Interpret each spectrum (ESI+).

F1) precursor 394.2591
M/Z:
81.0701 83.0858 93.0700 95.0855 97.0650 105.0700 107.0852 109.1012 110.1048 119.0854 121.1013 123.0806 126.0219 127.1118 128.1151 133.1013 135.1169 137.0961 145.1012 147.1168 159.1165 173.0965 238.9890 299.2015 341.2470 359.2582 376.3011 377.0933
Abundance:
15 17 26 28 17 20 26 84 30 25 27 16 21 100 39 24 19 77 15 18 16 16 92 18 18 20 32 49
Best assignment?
Best ion formula, uncertain: C22H36NO5+. Retention 10.3 min.
Fragment ions: 81.0701 C6H9+ | 83.0858 C6H11+ | 93.0700 C7H9+ | 95.0855 C7H11+ | 97.0650 C6H9O+ | 105.0700 C8H9+ | 107.0852 C8H11+ | 109.1012 C8H13+ | 119.0854 C9H11+ | 121.1013 C9H13+ | 123.0806 C8H11O+ | 127.1118 C8H15O+ | 133.1013 C10H13+ | 135.1169 C10H15+ | 137.0961 C9H13O+ | 145.1012 C11H13+ | 147.1168 C11H15+ | 159.1165 C12H15+ | 173.0965 C12H13O+

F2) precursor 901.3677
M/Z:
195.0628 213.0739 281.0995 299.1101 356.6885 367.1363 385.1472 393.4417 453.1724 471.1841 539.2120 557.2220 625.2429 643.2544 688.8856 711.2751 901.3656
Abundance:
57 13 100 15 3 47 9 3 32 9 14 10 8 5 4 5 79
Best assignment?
[M+Na]+ of C40H62O21, probably CC(O)CC(=O)OC(C)CC(=O)OC(C)CC(=O)OC(C)CC(=O)OC(C)CC(=O)OC(C)CC(=O)OC(C)CC(=O)OC(C)CC(=O)OC(C)CC(=O)OC(C)CC(=O)O. Class: Carboxylic acids and derivatives. Retention 9.8 min.
Fragment ions: 195.0628 C8H12NaO4+ | 213.0739 C8H14NaO5+ | 281.0995 C12H18NaO6+ | 299.1101 C12H20NaO7+ | 367.1363 C16H24NaO8+ | 385.1472 C16H26NaO9+ | 453.1724 C20H30NaO10+ | 471.1841 C20H32NaO11+ | 539.2120 C26H35O12+ | 901.3656 precursor
Candidates for C40H62O21 [M+Na]+, with the chance of each: CC(O)CC(=O)OC(C)CC(=O)OC(C)CC(=O)OC(C)CC(=O)OC(C)CC(=O)OC(C)CC(=O)OC(C)CC(=O)OC(C)CC(=O)OC(C)CC(=O)OC(C)CC(=O)O (0.77) | other (0.23)

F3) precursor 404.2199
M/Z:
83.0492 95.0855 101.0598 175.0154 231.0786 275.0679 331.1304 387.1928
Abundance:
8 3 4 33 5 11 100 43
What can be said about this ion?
Likely metal adduct ion. Retention 9.6 min.

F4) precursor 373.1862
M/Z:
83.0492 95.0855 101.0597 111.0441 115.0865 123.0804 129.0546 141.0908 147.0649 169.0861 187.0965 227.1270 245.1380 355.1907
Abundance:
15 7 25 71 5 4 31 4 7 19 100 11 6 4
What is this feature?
The ion at 187.0965 would be the monomer if this is a proton-bound dimer. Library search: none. Tentative formulas, best first: C18H29O8+ (86% of fragment height). Under C18H29O8+: main product ions: 245.1380 C12H21O5+, 227.1270 C12H19O4+, 187.0965 C9H15O4+, 169.0861 C9H13O3+, 147.0649 C6H11O4+, 129.0546 C6H9O3+, 123.0804 C8H11O+, 111.0441 C6H7O2+, 101.0597 C5H9O2+, 95.0855 C7H11+, 83.0492 C5H7O+. Mass differences fit C6H10O4 to 227.1270. Retention 9.1 min.

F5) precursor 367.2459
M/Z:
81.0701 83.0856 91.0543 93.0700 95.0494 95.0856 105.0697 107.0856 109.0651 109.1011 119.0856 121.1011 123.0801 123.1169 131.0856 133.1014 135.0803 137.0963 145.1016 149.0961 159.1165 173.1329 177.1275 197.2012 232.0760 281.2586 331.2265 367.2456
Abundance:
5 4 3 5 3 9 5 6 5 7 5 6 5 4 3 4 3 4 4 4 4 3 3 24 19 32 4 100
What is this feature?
Likely formula C19H36O5 ([M+Na]+, ion C19H36NaO5+). This ion alone may not settle the call. Retention 9.7 min.
Fragment ions: 81.0701 C6H9+ | 83.0856 C6H11+ | 91.0543 C7H7+ | 93.0700 C7H9+ | 95.0494 C6H7O+ | 95.0856 C7H11+ | 105.0697 C8H9+ | 107.0856 C8H11+ | 109.0651 C7H9O+ | 109.1011 C8H13+ | 119.0856 C9H11+ | 121.1011 C9H13+ | 123.0801 C8H11O+ | 123.1169 C9H15+ | 131.0856 C10H11+ | 133.1014 C10H13+ | 135.0803 C9H11O+ | 137.0963 C9H13O+ | 145.1016 C11H13+ | 149.0961 C10H13O+ | 159.1165 C12H15+ | 173.1329 C13H17+ | 177.1275 C12H17O+ | 367.2456 precursor

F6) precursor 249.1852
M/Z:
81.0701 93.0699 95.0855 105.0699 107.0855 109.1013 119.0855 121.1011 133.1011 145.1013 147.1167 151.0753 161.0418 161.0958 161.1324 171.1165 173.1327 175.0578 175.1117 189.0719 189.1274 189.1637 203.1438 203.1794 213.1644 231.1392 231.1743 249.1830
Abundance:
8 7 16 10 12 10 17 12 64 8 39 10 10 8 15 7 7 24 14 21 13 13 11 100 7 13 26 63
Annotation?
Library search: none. Tentative formulas, best first: C16H25O2+ (78% of fragment height). Under C16H25O2+: assigned ions: 231.1743 C16H23O+, 213.1644 C16H21+, 203.1794 C15H23+, 203.1438 C14H19O+, 189.1637 C14H21+, 189.1274 C13H17O+, 175.1117 C12H15O+, 173.1327 C13H17+, 171.1165 C13H15+, 161.1324 C12H17+, 161.0958 C11H13O+, 151.0753 C9H11O2+, 147.1167 C11H15+, 145.1013 C11H13+, 133.1011 C10H13+, 121.1011 C9H13+, 119.0855 C9H11+, 109.1013 C8H13+, 107.0855 C8H11+, 105.0699 C8H9+, 95.0855 C7H11+, 93.0699 C7H9+, 81.0701 C6H9+. Mass differences fit H2O to 231.1743, CH2O2 to 203.1794, C2H6O to 203.1438, C2H4O2 to 189.1637. Retention 9.3 min.

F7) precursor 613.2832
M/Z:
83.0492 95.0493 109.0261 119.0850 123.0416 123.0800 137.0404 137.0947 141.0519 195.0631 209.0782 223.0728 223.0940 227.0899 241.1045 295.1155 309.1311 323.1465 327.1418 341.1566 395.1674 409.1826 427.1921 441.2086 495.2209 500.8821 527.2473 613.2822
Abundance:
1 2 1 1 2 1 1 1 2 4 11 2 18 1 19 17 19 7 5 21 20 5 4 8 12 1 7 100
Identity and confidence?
Likely formula C28H46O13 ([M+Na]+, ion C28H46NaO13+). Class: Carboxylic acids and derivatives. This ion alone may not settle the call. Retention 9.8 min.
Fragment ions: 83.0492 C5H7O+ | 95.0493 C6H7O+ | 109.0261 C4H6NaO2+ | 119.0850 C9H11+ | 123.0416 C5H8NaO2+ | 123.0800 C8H11O+ | 141.0519 C5H10NaO3+ | 195.0631 C8H12NaO4+ | 209.0782 C9H14NaO4+ | 223.0940 C10H16NaO4+ | 227.0899 C9H16NaO5+ | 241.1045 C10H18NaO5+ | 295.1155 C13H20NaO6+ | 309.1311 C14H22NaO6+ | 323.1465 C15H24NaO6+ | 327.1418 C14H24NaO7+ | 341.1566 C15H26NaO7+ | 395.1674 C18H28NaO8+ | 409.1826 C19H30NaO8+ | 441.2086 C20H34NaO9+ | 613.2822 precursor

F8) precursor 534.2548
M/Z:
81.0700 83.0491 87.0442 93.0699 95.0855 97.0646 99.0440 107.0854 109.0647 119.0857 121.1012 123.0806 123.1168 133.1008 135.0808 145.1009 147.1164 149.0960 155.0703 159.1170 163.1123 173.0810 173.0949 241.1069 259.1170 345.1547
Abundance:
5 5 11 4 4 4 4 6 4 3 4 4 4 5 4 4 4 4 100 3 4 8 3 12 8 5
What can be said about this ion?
Tentatively CC1CC(=O)OC(C)CC(=O)OC(C)CC(=O)OC(C)CC(=O)OC(C)CC(=O)OC(C)CC(=O)O1 (C24H36O12, [M+NH4]+). Retention 9.9 min.
Fragment ions: 81.0700 C6H9+ | 83.0491 C5H7O+ | 87.0442 C4H7O2+ | 93.0699 C7H9+ | 95.0855 C7H11+ | 97.0646 C6H9O+ | 107.0854 C8H11+ | 109.0647 C7H9O+ | 123.1168 C9H15+ | 133.1008 C10H13+ | 145.1009 C11H13+ | 155.0703 C8H11O3+ | 173.0810 C8H13O4+ | 241.1069 C12H17O5+ | 259.1170 C12H19O6+ | 345.1547 C16H25O8+
Candidates for C24H36O12 [M+NH4]+, with the chance of each: CC1CC(=O)OC(C)CC(=O)OC(C)CC(=O)OC(C)CC(=O)OC(C)CC(=O)OC(C)CC(=O)O1 (0.55) | CCC1OC(=O)C(CC)OC(=O)C(CC)OC(=O)C(CC)OC(=O)C(CC)OC(=O)C(CC)OC1=O (0.09) | other (0.36)

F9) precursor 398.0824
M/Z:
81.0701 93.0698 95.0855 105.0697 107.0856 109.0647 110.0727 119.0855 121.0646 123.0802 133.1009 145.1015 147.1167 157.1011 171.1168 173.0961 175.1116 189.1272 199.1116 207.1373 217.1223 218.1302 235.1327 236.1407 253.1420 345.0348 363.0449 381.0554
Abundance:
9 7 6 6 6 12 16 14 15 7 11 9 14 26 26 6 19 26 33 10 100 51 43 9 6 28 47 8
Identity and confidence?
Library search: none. Tentative formulas, best first: C17H21NO6PS+ (100% of fragment height). Mass differences fit H2O + NH3 to 363.0449. Fragments with one fitting formula: 171.1168 C13H15+, 157.1011 C12H13+, 147.1167 C11H15+, 145.1015 C11H13+, 133.1009 C10H13+, 123.0802 C8H11O+, 121.0646 C8H9O+, 119.0855 C9H11+, 109.0647 C7H9O+, 107.0856 C8H11+, 105.0697 C8H9+, 95.0855 C7H11+, 93.0698 C7H9+, 81.0701 C6H9+. Retention 9.0 min.

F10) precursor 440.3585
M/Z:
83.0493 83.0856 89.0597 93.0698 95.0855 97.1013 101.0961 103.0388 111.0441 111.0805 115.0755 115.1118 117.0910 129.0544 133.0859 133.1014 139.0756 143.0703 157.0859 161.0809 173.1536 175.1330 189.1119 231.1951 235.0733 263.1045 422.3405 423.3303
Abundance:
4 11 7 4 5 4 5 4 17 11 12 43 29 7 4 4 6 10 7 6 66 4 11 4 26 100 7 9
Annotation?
Likely formula C22H46O7 ([M+NH4]+, ion C22H50NO7+). Class: Organooxygen compounds. Retention 10.1 min.
Fragment ions: 83.0856 C6H11+ | 89.0597 C4H9O2+ | 95.0855 C7H11+ | 101.0961 C6H13O+ | 111.0441 C6H7O2+ | 111.0805 C7H11O+ | 115.0755 C6H11O2+ | 115.1118 C7H15O+ | 117.0910 C6H13O2+ | 129.0544 C6H9O3+ | 133.0859 C6H13O3+ | 139.0756 C8H11O2+ | 143.0703 C7H11O3+ | 157.0859 C8H13O3+ | 161.0809 C7H13O4+ | 173.1536 C10H21O2+ | 175.1330 C9H19O3+ | 189.1119 C9H17O4+ | 231.1951 C13H27O3+ | 423.3303 C22H47O7+ (NH3 lost)

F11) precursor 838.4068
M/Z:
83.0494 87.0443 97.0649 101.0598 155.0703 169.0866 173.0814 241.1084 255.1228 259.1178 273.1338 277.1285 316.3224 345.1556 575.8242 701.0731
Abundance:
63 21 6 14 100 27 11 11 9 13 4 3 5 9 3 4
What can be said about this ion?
Likely formula C38H60O19 ([M+NH4]+, ion C38H64NO19+). Retention 10.0 min.
Fragment ions: 83.0494 C5H7O+ | 87.0443 C4H7O2+ | 97.0649 C6H9O+ | 101.0598 C5H9O2+ | 155.0703 C8H11O3+ | 169.0866 C9H13O3+ | 173.0814 C8H13O4+ | 255.1228 C13H19O5+ | 259.1178 C12H19O6+ | 273.1338 C13H21O6+

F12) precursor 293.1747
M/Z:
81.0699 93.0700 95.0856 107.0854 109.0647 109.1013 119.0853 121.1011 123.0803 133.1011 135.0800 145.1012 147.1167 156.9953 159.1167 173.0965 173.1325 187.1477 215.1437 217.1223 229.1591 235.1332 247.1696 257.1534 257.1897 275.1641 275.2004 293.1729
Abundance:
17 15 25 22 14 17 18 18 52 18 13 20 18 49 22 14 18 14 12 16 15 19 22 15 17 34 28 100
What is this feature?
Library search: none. No formula scored well. Mass differences fit H2O to 275.1641, CH2O2 to 247.1696, CH2O2 + H2O to 229.1591, C6H10O4 to 147.1167. Fragments with one fitting formula: 173.1325 C13H17+, 159.1167 C12H15+, 147.1167 C11H15+, 145.1012 C11H13+, 135.0800 C9H11O+, 133.1011 C10H13+, 123.0803 C8H11O+, 121.1011 C9H13+, 119.0853 C9H11+, 109.1013 C8H13+, 109.0647 C7H9O+, 107.0854 C8H11+, 95.0856 C7H11+, 93.0700 C7H9+, 81.0699 C6H9+. Retention 8.9 min.

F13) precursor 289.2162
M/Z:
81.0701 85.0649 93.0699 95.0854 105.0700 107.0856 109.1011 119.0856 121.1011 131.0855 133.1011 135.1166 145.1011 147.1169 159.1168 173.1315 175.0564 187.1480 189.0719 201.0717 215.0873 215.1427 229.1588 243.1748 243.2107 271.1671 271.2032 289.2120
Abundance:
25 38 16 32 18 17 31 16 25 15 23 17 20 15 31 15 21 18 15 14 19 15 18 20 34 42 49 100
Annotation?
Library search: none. No formula scored well. Mass differences fit CH2O2 to 243.2107, C2H6O to 243.1748. Fragments with one fitting formula: 159.1168 C12H15+, 147.1169 C11H15+, 145.1011 C11H13+, 135.1166 C10H15+, 133.1011 C10H13+, 131.0855 C10H11+, 121.1011 C9H13+, 119.0856 C9H11+, 109.1011 C8H13+, 107.0856 C8H11+, 105.0700 C8H9+, 95.0854 C7H11+, 93.0699 C7H9+, 85.0649 C5H9O+, 81.0701 C6H9+. Retention 10.2 min.

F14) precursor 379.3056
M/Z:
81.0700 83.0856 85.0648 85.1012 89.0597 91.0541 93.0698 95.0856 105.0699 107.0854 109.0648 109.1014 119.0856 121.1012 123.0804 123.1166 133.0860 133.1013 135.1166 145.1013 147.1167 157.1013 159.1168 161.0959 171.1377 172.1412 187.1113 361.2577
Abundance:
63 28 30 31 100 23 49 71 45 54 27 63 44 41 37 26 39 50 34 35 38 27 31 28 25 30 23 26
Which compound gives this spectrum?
[M+H]+ of C20H42O6; a weak lead is 2-[2-[2-[2-(2-decoxyethoxy)ethoxy]ethoxy]ethoxy]ethanol, CCCCCCCCCCOCCOCCOCCOCCOCCO or something close to it. Class: Organooxygen compounds. A better scan would help confirm this. Retention 10.4 min.
Fragment ions: 81.0700 C6H9+ | 83.0856 C6H11+ | 85.0648 C5H9O+ | 85.1012 C6H13+ | 89.0597 C4H9O2+ | 91.0541 C7H7+ | 93.0698 C7H9+ | 95.0856 C7H11+ | 105.0699 C8H9+ | 107.0854 C8H11+ | 109.0648 C7H9O+ | 109.1014 C8H13+ | 119.0856 C9H11+ | 121.1012 C9H13+ | 123.0804 C8H11O+ | 123.1166 C9H15+ | 133.0860 C6H13O3+ | 133.1013 C10H13+ | 135.1166 C10H15+ | 145.1013 C11H13+ | 147.1167 C11H15+ | 157.1013 C12H13+ | 159.1168 C12H15+ | 161.0959 C11H13O+ | 171.1377 C10H19O2+
Candidates for C20H42O6 [M+H]+, with the chance of each: 2-[2-[2-[2-(2-decoxyethoxy)ethoxy]ethoxy]ethoxy]ethanol, CCCCCCCCCCOCCOCCOCCOCCOCCO (0.57) | CCCCCCC(C)CCOCCOCCOCCOCCOCCO (0.05) | other (0.38)

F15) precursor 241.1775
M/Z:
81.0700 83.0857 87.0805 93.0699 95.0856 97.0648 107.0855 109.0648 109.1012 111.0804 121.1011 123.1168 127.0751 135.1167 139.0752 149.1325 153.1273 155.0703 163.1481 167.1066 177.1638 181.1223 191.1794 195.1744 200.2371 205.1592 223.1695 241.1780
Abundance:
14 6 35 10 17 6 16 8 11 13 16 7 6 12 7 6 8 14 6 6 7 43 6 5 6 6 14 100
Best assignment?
Likely formula C12H26O3 ([M+Na]+, ion C12H26NaO3+). This ion alone may not settle the call. Retention 9.5 min.
Fragment ions: 81.0700 C6H9+ | 83.0857 C6H11+ | 87.0805 C5H11O+ | 93.0699 C7H9+ | 95.0856 C7H11+ | 97.0648 C6H9O+ | 107.0855 C8H11+ | 109.1012 C8H13+ | 111.0804 C7H11O+ | 121.1011 C9H13+ | 123.1168 C9H15+ | 135.1167 C10H15+ | 149.1325 C11H17+ (CH9NaO3 lost) | 153.1273 C10H17O+ (C2H9NaO2 lost) | 163.1481 C12H19+ (H7NaO3 lost) | 241.1780 precursor

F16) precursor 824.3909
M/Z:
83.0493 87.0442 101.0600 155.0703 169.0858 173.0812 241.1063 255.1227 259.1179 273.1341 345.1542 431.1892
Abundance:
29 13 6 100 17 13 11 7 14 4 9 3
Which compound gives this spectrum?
Likely formula C37H58O19 ([M+NH4]+, ion C37H62NO19+). Retention 9.8 min.
Fragment ions: 83.0493 C5H7O+ | 87.0442 C4H7O2+ | 101.0600 C5H9O2+ | 155.0703 C8H11O3+ | 169.0858 C9H13O3+ | 173.0812 C8H13O4+ | 241.1063 C12H17O5+ | 255.1227 C13H19O5+ | 259.1179 C12H19O6+ | 273.1341 C13H21O6+ | 345.1542 C16H25O8+
Candidates for C37H58O19 [M+NH4]+, with the chance of each: COC(=O)CC(C)OC(=O)CC(C)OC(=O)CC(C)OC(=O)CC(C)OC(=O)CC(C)OC(=O)CC(C)OC(=O)CC(C)OC(=O)CC(C)OC(=O)CC(C)O (in silico) (0.11) | other (0.89)

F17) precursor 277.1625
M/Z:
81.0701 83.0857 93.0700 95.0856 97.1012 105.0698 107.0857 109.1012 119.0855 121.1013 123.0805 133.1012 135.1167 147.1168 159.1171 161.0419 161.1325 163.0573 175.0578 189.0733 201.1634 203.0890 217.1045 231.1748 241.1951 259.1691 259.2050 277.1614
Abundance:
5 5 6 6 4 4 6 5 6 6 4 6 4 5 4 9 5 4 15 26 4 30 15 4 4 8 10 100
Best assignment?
Best ion formula, uncertain: C17H25OS+. A better scan would help confirm this. Retention 10.2 min.
Fragment ions: 81.0701 C6H9+ | 83.0857 C6H11+ | 93.0700 C7H9+ | 95.0856 C7H11+ | 97.1012 C7H13+ | 105.0698 C8H9+ | 107.0857 C8H11+ | 109.1012 C8H13+ | 119.0855 C9H11+ | 121.1013 C9H13+ | 123.0805 C8H11O+ | 133.1012 C10H13+ | 135.1167 C10H15+ | 147.1168 C11H15+ | 159.1171 C12H15+ | 161.0419 C10H9S+ | 161.1325 C12H17+ | 163.0573 C10H11S+ | 175.0578 C11H11S+ | 189.0733 C12H13S+ (C5H12O lost) | 201.1634 C15H21+ (C2H4OS lost) | 203.0890 C13H15S+ (C4H10O lost) | 217.1045 C14H17S+ (C3H8O lost) | 231.1748 C16H23O+ (CH2S lost) | 277.1614 precursor

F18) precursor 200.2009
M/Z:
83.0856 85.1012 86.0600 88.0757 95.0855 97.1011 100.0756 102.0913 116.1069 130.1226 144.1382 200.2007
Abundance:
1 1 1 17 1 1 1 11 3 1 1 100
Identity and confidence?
Likely Dodecanamide, CCCCCCCCCCCC(N)=O or a close isomer (C12H25NO, [M+H]+). Class: Fatty Acyls. Retention 10.1 min.
Fragment ions: 83.0856 C6H11+ | 88.0757 C4H10NO+ | 100.0756 C5H10NO+ | 102.0913 C5H12NO+ (C7H14 lost) | 116.1069 C6H14NO+ (C6H12 lost) | 130.1226 C7H16NO+ (C5H10 lost) | 200.2007 precursor
Candidates for C12H25NO [M+H]+, with the chance of each: Dodecanamide, CCCCCCCCCCCC(N)=O (0.82) | other (0.18)

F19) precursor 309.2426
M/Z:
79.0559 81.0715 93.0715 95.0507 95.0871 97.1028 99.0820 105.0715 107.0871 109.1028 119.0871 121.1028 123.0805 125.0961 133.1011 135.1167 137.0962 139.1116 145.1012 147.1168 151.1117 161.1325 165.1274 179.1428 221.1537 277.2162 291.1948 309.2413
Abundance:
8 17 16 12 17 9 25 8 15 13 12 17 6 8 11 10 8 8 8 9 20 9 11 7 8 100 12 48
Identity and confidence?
The ion is C19H33O3+. A better scan would help confirm this. Retention 9.6 min.

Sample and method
Source given for the study: environmental samples
Acquired on: Q Exactive
Preparation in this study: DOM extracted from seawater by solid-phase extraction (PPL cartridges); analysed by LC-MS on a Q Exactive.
Setting: coral reef
Method: Q Exactive LC-MS
Extract: solid-phase extraction (PPL)
Material: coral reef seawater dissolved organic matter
Project: DOM - Curacao Coral Reef
